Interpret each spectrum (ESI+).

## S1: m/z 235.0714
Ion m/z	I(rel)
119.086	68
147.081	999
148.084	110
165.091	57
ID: Not annotated.

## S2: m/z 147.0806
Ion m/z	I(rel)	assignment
119.086	999	C9H11+ loss of CO
124.015	571
147.081	776	C10H11O+ precursor
ID: The ion is C10H11O+. Estimated probability 0.98.

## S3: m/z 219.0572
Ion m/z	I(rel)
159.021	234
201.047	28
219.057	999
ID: Ion formula probably C12H12O2P+.

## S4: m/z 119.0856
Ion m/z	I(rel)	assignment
91.054	367	C7H7+ loss of C2H4
117.070	107
119.086	999	C9H11+ precursor
ID: The ion is C9H11+. Estimated probability 1.00.
Candidates for C9H12O [M+H-H2O]+, with the chance of each: 0.11 2-Phenyl-2-propanol, CC(C)(O)c1ccccc1; 0.89 something else

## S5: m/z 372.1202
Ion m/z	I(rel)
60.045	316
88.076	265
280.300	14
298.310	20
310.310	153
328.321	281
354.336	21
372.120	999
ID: No annotation.

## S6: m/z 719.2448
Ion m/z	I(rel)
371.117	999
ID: Ion formula probably C44H42NaO4P2+.

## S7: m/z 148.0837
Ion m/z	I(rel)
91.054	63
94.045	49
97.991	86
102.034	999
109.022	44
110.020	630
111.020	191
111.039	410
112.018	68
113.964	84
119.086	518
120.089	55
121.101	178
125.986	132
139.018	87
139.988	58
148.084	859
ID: The ion is C10H11O+. What was isolated is the M+1 isotope of that ion.

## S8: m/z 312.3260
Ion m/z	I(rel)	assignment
95.086	26	C7H11+
294.316	85	C20H40N+ loss of H2O
312.326	999	C20H42NO+ precursor
ID: Ion C20H42NO+, likely [M+H]+ of C20H41NO; structure open. Estimated probability 0.86.

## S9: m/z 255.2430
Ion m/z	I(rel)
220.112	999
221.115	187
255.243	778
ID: The ion is C15H31N2O+. A better scan would help confirm this. Much of the strong signal is not assigned to this ion.

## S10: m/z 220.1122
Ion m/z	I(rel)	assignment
92.049	123	C6H6N+
115.054	15	C9H7+
128.062	41	C10H8+•
142.065	54	C10H8N+ loss of C6H6
143.073	23	C10H9N+•
205.089	25	C15H11N+•
220.112	999	C16H14N+ precursor
ID: [M+H]+ of C16H13N; best candidate, uncertain: N-phenyl-2H-naphthalen-1-imine, C1=Cc2ccccc2C(=Nc2ccccc2)C1. Estimated probability 0.70.
Candidates for C16H13N [M+H]+, with the chance of each: 0.70 N-phenyl-2H-naphthalen-1-imine, C1=Cc2ccccc2C(=Nc2ccccc2)C1; 0.06 N-phenyl-1H-naphthalen-2-imine, C1=Cc2ccccc2CC1=Nc1ccccc1; 0.24 something else

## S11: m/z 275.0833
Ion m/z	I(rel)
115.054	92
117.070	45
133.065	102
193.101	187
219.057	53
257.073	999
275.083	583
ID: Tentative formulas, best first: C16H16ClO2+ (100% of fragment height); C15H16O3P+ (100% of fragment height). Top candidate: [M+H]+ of C16H15ClO2. If C16H16ClO2+: peaks explained: 257.073 C16H14ClO+, 219.057 C13H12ClO+, 193.101 C15H13+, 133.065 C9H9O+, 117.070 C9H9+, 115.054 C9H7+. Mass differences fit H2O to 257.073.

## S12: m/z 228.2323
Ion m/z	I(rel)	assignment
88.076	75	C4H10NO+
102.091	40	C5H12NO+
228.232	999	C14H30NO+ precursor
ID: [M+H]+ of C14H29NO; probably Tetradecanamide, CCCCCCCCCCCCCC(N)=O or a near isomer. Class: Fatty Acyls. Estimated probability 0.78.
Candidates for C14H29NO [M+H]+, with the chance of each: 0.78 Tetradecanamide, CCCCCCCCCCCCCC(N)=O; 0.22 something else

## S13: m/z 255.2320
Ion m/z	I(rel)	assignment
83.086	713	C6H11+
219.211	999	C16H27+ loss of 2 H2O
ID: The ion is C16H31O2+. This ion alone may not settle the call. Estimated probability 0.97.

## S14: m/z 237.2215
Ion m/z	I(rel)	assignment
83.086	266	C6H11+
219.211	442	C16H27+ loss of H2O
237.221	999	C16H29O+ precursor
ID: Ion C16H29O+, likely [M+H]+ of C16H28O; structure open. Estimated probability 0.87.

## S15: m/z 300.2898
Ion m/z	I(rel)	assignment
62.060	999	C2H8NO+
283.263	137	C18H35O2+ loss of NH3
300.290	718	C18H38NO2+ precursor
ID: [M+H]+ of C18H37NO2: Palmitoylethanolamide, CCCCCCCCCCCCCCCC(=O)NCCO, or an isomer much like it. Estimated probability 0.90.
Candidates for C18H37NO2 [M+H]+, with the chance of each: 0.90 Palmitoylethanolamide, CCCCCCCCCCCCCCCC(=O)NCCO; 0.10 something else

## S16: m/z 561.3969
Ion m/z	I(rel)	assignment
385.292	999	C20H42NaO5+
386.296	213
395.219	499
396.222	109
517.371	955	C26H54NaO8+ loss of C2H4O
518.374	232
561.397	761	C28H58NaO9+ precursor
ID: Tentatively Octaethylene glycol monododecyl ether, CCCCCCCCCCCCOCCOCCOCCOCCOCCOCCOCCOCCO or a related isomer (C28H58O9, [M+Na]+). Estimated probability 0.53.
Candidates for C28H58O9 [M+Na]+, with the chance of each: 0.53 Octaethylene glycol monododecyl ether, CCCCCCCCCCCCOCCOCCOCCOCCOCCOCCOCCOCCO; 0.47 something else
